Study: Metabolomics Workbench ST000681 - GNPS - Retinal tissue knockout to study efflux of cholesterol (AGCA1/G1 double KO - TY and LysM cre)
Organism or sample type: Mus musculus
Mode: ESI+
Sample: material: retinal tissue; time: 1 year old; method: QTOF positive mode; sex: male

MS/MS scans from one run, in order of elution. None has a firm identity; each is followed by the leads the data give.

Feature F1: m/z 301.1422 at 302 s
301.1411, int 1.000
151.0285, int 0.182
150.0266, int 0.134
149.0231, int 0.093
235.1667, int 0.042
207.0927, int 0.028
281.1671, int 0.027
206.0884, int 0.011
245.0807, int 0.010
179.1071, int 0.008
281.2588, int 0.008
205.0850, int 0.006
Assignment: Composition C16H22NaO4+; not identified further.

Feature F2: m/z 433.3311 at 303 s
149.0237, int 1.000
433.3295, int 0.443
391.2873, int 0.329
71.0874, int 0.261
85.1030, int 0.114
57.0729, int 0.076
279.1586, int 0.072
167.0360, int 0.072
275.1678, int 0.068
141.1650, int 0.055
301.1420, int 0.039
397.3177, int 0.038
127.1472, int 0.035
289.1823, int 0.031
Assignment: C27H45O4+; most likely C27H44O4 as [M+H]+. No structure assigned. Class: Benzene and substituted derivatives. A better scan would help confirm this. (p = 0.93).
Chance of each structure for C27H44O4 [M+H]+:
- 2-O-decyl 1-O-nonyl benzene-1,2-dicarboxylate, CCCCCCCCCCOC(=O)c1ccccc1C(=O)OCCCCCCCCC: 0.30
- CC(C)CCCCCCCOC(=O)c1ccccc1C(=O)OCCCCCCC(C)C: 0.03
- CC(CCCOC(=O)c1ccccc1C(=O)OCCC(C)CC(C)(C)C)CC(C)(C)C (in silico): 0.03
- other: 0.64
Peak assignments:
- 141.1650 = C10H21+
- 149.0237 = C8H5O3+
- 279.1586 = C16H23O4+ (C11H22 lost)
- 391.2873 = C24H39O4+ (C3H6 lost)
- 433.3295 = C27H45O4+ precursor

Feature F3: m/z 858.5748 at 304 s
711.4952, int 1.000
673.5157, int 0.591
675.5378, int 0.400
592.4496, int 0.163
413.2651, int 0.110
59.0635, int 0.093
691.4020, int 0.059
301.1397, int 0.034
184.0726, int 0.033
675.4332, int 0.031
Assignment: Tentative composition C50H76N5O7+. Another ion of the same compound would help confirm this. (p = 0.58).
Peak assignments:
- 413.2651 = C21H37N2O6+

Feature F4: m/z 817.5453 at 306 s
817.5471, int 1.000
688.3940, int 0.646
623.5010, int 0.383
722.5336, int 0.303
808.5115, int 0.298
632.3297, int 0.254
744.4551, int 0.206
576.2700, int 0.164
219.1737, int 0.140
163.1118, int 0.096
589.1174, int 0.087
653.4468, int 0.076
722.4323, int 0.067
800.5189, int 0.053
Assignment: Tentative composition C48H73N4O7+. Class: Benzene and substituted derivatives. A better scan would help confirm this. (p = 0.72).
Peak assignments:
- 163.1118 = C11H15O+
- 576.2700 = C32H38N3O7+
- 688.3940 = C40H54N3O7+ (C8H19N lost)
- 722.5336 = C45H72NO6+ (C3HN3O lost)
- 744.4551 = C44H62N3O7+ (C4H11N lost)
- 800.5189 = C48H70N3O7+ (NH3 lost)
- 817.5471 = C48H73N4O7+ precursor

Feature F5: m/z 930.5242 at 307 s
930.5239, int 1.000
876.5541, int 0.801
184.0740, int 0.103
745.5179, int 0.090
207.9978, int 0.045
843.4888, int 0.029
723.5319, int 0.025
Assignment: Tentative composition C52H78NNaO10P+. Another ion of the same compound would help confirm this.

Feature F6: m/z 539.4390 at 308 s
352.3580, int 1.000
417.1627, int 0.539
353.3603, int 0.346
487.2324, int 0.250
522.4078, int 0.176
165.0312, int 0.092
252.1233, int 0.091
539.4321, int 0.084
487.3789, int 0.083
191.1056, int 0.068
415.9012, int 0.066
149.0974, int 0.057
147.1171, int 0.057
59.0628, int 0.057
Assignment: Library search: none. Formula: undetermined. Small ions: 149.0974 C10H13O+, 147.1171 C11H15+.

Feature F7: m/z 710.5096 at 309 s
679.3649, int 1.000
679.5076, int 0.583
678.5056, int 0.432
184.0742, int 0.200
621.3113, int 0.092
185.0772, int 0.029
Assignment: Tentative composition C40H73NO7P+. Much of the strong signal is not assigned to this ion.

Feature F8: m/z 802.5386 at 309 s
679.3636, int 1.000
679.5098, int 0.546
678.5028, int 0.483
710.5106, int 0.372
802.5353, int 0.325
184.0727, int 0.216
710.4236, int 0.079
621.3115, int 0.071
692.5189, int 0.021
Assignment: Tentative composition C46H77NO8P+. (p = 0.51).
Peak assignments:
- 184.0727 = C5H15NO4P+
- 678.5028 = C43H69NO3P+ (C3H8O5 lost)
- 679.5098 = C40H72O6P+ (C6H5NO2 lost)
- 710.5106 = C40H73NO7P+ (C6H4O lost)
- 802.5353 = C46H77NO8P+ precursor

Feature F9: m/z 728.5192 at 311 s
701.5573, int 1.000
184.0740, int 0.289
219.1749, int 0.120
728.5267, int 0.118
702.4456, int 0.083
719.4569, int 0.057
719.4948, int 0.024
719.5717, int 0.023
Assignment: Tentative composition C40H75NO8P+. Much of the strong signal is not assigned to this ion.

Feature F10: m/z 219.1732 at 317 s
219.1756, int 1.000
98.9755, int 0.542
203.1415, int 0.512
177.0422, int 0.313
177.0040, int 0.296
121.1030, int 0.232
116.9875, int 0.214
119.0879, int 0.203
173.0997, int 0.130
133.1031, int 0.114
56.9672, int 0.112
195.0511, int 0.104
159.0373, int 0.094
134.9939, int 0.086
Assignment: Tentative composition C15H23O+. Much of the strong signal is not assigned to this ion.

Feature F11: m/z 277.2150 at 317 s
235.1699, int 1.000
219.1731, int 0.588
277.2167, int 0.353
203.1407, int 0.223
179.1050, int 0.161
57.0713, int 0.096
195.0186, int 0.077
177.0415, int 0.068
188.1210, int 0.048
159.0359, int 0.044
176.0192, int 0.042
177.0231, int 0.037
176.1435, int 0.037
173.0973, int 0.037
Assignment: C18H29O2+; most likely C18H28O2 as [M+H]+. No structure assigned. A better scan would help confirm this. (p = 0.91).
Peak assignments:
- 235.1699 = C15H23O2+ (C3H6 lost)
- 277.2167 = C18H29O2+ precursor

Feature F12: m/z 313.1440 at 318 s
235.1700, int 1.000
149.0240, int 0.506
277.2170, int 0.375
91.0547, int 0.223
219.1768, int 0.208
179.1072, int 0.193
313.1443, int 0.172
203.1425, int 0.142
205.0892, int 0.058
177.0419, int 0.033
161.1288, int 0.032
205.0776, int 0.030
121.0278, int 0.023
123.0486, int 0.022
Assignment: Tentative composition C19H21O4+. Much of the strong signal is not assigned to this ion.

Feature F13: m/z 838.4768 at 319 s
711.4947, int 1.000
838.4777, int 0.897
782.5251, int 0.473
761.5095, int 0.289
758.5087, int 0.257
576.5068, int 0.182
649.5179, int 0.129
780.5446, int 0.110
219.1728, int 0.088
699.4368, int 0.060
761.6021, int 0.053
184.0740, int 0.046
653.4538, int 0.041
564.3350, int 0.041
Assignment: Tentative composition C48H69KN3O7+. Another ion of the same compound would help confirm this. (p = 0.70).
Peak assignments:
- 184.0740 = C7H15KNO2+
- 576.5068 = C39H64N2O+•
- 838.4777 = C48H69KN3O7+ precursor

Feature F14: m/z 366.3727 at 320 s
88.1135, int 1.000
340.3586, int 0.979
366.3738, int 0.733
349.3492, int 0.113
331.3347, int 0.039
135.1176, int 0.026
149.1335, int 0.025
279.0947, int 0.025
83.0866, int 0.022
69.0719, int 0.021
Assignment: Composition C24H48NO+; not identified further. (p = 0.99).
Peak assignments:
- 340.3586 = C22H46NO+ (C2H2 lost)
- 349.3492 = C24H45O+ (NH3 lost)
- 366.3738 = C24H48NO+ precursor

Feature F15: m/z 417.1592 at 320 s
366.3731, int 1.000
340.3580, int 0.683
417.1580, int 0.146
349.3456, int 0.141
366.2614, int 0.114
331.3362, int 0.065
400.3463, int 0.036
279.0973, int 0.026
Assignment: Tentative composition C21H31Cl2O4+. A better scan would help confirm this. Much of the strong signal is not assigned to this ion.

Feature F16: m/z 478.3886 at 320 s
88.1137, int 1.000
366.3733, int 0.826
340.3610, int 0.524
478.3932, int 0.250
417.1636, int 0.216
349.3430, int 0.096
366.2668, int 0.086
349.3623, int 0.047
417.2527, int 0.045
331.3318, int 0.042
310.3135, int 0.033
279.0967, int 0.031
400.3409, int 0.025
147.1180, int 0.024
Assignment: Tentative composition C29H52NO4+. A better scan would help confirm this. Much of the strong signal is not assigned to this ion.

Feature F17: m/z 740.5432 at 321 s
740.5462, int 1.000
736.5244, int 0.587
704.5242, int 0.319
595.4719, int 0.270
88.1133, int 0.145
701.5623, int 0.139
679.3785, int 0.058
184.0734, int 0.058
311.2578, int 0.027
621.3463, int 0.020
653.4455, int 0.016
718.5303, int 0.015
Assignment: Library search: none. Formula: undetermined. Losses from the precursor: 2 H2O to 704.5242. Small ions: 88.1133 C5H14N+.

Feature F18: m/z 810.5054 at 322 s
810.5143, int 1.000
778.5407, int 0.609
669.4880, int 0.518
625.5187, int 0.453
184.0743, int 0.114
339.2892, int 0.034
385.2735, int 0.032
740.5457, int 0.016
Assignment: Tentative composition C47H73NO8P+.

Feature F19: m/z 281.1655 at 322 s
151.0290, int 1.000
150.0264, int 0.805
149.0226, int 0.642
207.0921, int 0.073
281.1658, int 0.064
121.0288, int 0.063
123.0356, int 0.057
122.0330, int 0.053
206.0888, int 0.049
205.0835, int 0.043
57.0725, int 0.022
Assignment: Tentative composition C16H23O4+. What was isolated is the M+2 isotope of that ion.

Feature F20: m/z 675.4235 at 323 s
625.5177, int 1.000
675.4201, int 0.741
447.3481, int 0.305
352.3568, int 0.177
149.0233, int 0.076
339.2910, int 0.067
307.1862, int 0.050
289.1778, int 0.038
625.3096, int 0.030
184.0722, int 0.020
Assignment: Tentative composition C40H60NaO7+. Another ion of the same compound would help confirm this. Much of the strong signal is not assigned to this ion.

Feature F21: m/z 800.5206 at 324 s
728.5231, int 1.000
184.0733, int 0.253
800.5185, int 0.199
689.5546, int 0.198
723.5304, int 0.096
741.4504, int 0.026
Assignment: Likely the lipid PC 36:6 (C44H76NO8P, [M+Na]+). Another ion of the same compound would help confirm this. (p = 0.71).
Peak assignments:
- 723.5304 = C42H76O7P+ (C2NNaO lost)
- 800.5185 = C44H76NNaO8P+ precursor

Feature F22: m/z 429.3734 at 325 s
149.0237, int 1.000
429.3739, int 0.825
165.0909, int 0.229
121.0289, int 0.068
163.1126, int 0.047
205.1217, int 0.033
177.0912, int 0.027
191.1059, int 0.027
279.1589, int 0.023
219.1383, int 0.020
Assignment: Tentative composition C29H49O2+. A better scan would help confirm this.

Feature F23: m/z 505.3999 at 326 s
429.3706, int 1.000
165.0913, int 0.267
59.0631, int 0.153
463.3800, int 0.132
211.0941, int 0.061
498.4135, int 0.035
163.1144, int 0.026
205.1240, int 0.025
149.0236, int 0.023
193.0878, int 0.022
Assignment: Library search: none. Candidate ion formulas, none certain: C30H53N2O4+ (score 0.29, explains 70%).

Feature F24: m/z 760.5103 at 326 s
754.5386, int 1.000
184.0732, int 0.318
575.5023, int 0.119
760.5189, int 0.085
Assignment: Composition C40H75NO10P+; not identified further. Much of the strong signal is not assigned to this ion.

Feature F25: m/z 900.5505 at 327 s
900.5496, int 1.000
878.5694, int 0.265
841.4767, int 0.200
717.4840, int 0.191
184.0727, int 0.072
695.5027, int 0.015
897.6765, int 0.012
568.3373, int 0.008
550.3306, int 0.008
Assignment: Tentative composition C52H80NNaO8P+. (p = 0.78).
Peak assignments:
- 841.4767 = C49H71NaO8P+ (C3H9N lost)
- 900.5496 = C52H80NNaO8P+ precursor

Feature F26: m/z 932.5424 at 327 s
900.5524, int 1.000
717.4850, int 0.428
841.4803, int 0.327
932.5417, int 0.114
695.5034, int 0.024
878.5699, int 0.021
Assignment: Tentative composition C52H80NNaO10P+. Another ion of the same compound would help confirm this.

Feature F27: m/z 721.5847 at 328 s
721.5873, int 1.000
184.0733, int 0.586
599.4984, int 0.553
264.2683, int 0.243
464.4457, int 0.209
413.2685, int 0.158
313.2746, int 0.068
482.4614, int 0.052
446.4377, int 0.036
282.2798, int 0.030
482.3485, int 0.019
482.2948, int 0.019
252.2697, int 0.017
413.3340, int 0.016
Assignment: Tentative composition C39H82N2O7P+. A better scan would help confirm this. (p = 0.67).
Peak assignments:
- 184.0733 = C5H15NO4P+
- 264.2683 = C18H34N+
- 282.2798 = C18H36NO+
- 313.2746 = C19H37O3+
- 413.2685 = C19H42O7P+
- 464.4457 = C30H58NO2+
- 721.5873 = C39H82N2O7P+ precursor

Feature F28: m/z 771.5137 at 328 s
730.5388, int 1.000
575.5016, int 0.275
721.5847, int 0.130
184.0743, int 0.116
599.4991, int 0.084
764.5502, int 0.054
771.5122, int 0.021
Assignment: Tentative composition C42H76O10P+. Another ion of the same compound would help confirm this. Much of the strong signal is not assigned to this ion.

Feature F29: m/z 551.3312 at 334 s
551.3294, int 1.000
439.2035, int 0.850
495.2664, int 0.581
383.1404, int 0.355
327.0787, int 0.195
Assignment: Tentative composition C34H48O4P+. A better scan would help confirm this. (p = 0.77).
Chance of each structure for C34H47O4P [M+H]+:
- bis(2,4-ditert-butylphenyl) phenyl phosphate, CC(C)(C)c1ccc(OP(=O)(Oc2ccccc2)Oc2ccc(C(C)(C)C)cc2C(C)(C)C)c(C(C)(C)C)c1: 0.39
- other: 0.61
Peak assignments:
- 327.0787 = C18H16O4P+
- 383.1404 = C22H24O4P+ (C12H24 lost)
- 439.2035 = C26H32O4P+ (C8H16 lost)
- 495.2664 = C30H40O4P+ (C4H8 lost)
- 551.3294 = C34H48O4P+ precursor
